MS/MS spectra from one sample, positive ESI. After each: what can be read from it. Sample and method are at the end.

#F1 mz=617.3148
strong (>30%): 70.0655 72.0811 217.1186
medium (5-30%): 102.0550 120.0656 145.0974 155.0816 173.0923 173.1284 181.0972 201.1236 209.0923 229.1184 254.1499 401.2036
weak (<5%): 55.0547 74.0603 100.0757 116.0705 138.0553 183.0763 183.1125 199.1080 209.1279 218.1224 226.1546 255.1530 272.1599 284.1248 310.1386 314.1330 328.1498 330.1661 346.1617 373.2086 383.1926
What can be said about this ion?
Low-mass fragments fit 173.1284 C8H17N2O2+, 173.0923 C7H13N2O3+, 155.0816 C7H11N2O2+, 145.0974 C6H13N2O2+, 120.0656 C4H10NO3+, 102.0550 C4H8NO2+, 72.0811 C4H10N+, 70.0655 C4H8N+. Formula: undetermined. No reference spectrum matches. tR 0.7 min.

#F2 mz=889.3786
strong (>30%): 126.0550 [C6H8NO2+] 138.0550 [C7H8NO2+] 144.0656 [C6H10NO3+] 186.0762 [C8H12NO4+] 204.0868 [C8H14NO5+] 233.1497 [C10H21N2O4+]
medium (5-30%): 60.0449 [C2H6NO+] 74.0603 [C3H8NO+] 84.0445 [C4H6NO+] 121.0284 [C7H5O2+] 132.1019 [C6H14NO2+] 167.0339 [C8H7O4+] 168.0656 [C8H10NO3+] 187.1442 [C9H19N2O2+] 197.0445 [C9H9O5+] 215.1390 [C10H19N2O3+] 274.0919 [C11H16NO7+] 292.1022 [C11H18NO8+] 366.1394 [C14H24NO10+] 436.2294 [C18H34N3O9+]
weak (<5%): 86.0965 96.0445 [C5H6NO+] 97.0283 98.0602 [C5H8NO+] 127.0392 127.0586 150.0548 151.0389 179.0341 187.0798 196.0602 205.0901 215.0551 232.0821 234.1526 256.0810
Best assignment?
Best ion formula, uncertain: C35H61N4O22+. tR 0.7 min.

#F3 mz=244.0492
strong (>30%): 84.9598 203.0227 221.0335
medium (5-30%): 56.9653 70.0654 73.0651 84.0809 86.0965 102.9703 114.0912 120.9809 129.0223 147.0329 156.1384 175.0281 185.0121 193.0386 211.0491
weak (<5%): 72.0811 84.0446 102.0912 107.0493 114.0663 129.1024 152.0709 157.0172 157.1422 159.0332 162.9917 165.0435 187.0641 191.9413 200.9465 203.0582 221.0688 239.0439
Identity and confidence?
Low-mass fragments fit 86.0965 C5H12N+, 84.0809 C5H10N+, 73.0651 C4H9O+, 70.0654 C4H8N+. Formula: undetermined. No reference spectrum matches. tR 0.7 min.

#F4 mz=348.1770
strong (>30%): 189.0871 [C7H13N2O4+] 206.1176 [C12H16NO2+]
medium (5-30%): 60.0448 [C2H6NO+] 70.0654 [C4H8N+] 74.0603 [C3H8NO+] 86.0965 [C5H12N+] 126.0551 [C6H8NO2+] 129.0659 [C5H9N2O2+] 132.1019 [C6H14NO2+] 135.0679 [C8H9NO+•] 144.0655 [C6H10NO3+] 154.0501 [C7H8NO3+] 154.0858 [C8H12NO2+] 171.0766 [C7H11N2O3+] 188.1037 [C7H14N3O3+] 197.0671 216.0984 [C8H14N3O4+] 217.0821 [C8H13N2O5+] 284.1607 [C13H22N3O4+ (loss of CH2O2 + H2O)]
weak (<5%): 72.0810 84.0446 [C4H6NO+] 85.0285 87.0553 88.0393 102.0548 116.0707 [C5H10NO2+] 118.0861 143.0817 [C6H11N2O2+] 159.0921 193.0169 197.1291 199.0708 230.1026 233.1494 [C10H21N2O4+] 243.1339 330.1656
Best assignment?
Best ion formula, uncertain: C14H26N3O7+. tR 0.8 min.
Candidates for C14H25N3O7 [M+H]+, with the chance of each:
- Ser-Glu-Ile, CCC(C)C(NC(=O)C(CCC(=O)O)NC(=O)C(N)CO)C(=O)O (12%)
- Ser-Glu-Leu, CC(C)CC(NC(=O)C(CCC(=O)O)NC(=O)C(N)CO)C(=O)O (7%)
- Thr-Asp-Ile, CCC(C)C(NC(=O)C(CC(=O)O)NC(=O)C(N)C(C)O)C(=O)O (4%)
- Asp-Thr-Ile, CCC(C)C(NC(=O)C(NC(=O)C(N)CC(=O)O)C(C)O)C(=O)O (3%)
- not listed (74%)

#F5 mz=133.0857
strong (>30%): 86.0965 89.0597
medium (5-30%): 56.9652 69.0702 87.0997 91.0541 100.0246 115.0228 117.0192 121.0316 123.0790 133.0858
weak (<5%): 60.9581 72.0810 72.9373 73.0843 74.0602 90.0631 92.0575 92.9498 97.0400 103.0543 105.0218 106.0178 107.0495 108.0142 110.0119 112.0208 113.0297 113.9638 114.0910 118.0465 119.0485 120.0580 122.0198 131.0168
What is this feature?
Low-mass fragments fit 89.0597 C4H9O2+, 69.0702 C5H9+. Formula: undetermined. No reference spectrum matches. tR 0.8 min.

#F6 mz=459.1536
strong (>30%): 277.0955 [C9H17N4O4S+]
medium (5-30%): 163.0278 189.0434 [C5H9N4O2S+] 207.0541 [C5H11N4O3S+] 233.0697 [C7H13N4O3S+] 251.0801 [C7H15N4O4S+]
weak (<5%): 119.0017 145.0170 181.0382 278.0988 295.1057 459.1542 [C18H27N4O8S+ (precursor)]
What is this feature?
Best ion formula, uncertain: C18H27N4O8S+. Another ion of the same compound would help confirm this. tR 0.8 min.

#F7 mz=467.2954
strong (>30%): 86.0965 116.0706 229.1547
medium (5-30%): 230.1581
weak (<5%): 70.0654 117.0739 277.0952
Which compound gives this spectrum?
Low-mass fragments fit 116.0706 C5H10NO2+, 86.0965 C5H12N+. Tentative formulas, best first: C21H43N2O9+ 0.38. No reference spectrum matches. tR 0.8 min.

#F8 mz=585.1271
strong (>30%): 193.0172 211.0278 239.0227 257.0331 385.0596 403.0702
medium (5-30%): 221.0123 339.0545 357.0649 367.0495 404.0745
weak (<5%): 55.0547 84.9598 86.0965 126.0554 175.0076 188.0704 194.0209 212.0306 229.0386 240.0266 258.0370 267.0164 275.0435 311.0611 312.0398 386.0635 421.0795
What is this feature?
Tentative formulas, best first: C25H29O14S+ 0.90. If right, neutral C25H28O14S, [M+H]+. Under C25H29O14S+: peaks explained: 403.0702 C16H19O10S+, 267.0164 C8H11O8S+, 257.0331 C7H13O8S+, 239.0227 C7H11O7S+, 221.0123 C7H9O6S+, 211.0278 C6H11O6S+, 193.0172 C6H9O5S+. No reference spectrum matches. tR 0.9 min.

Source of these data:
Sample origin: Homo sapiens
Instrument: Q Exactive
Study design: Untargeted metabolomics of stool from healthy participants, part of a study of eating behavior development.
Material: stool
Method: C18 RP-UHPLC, Q Exactive, positive mode
Clinical group: healthy
Extract: ethanol-water (9:1)
Dataset: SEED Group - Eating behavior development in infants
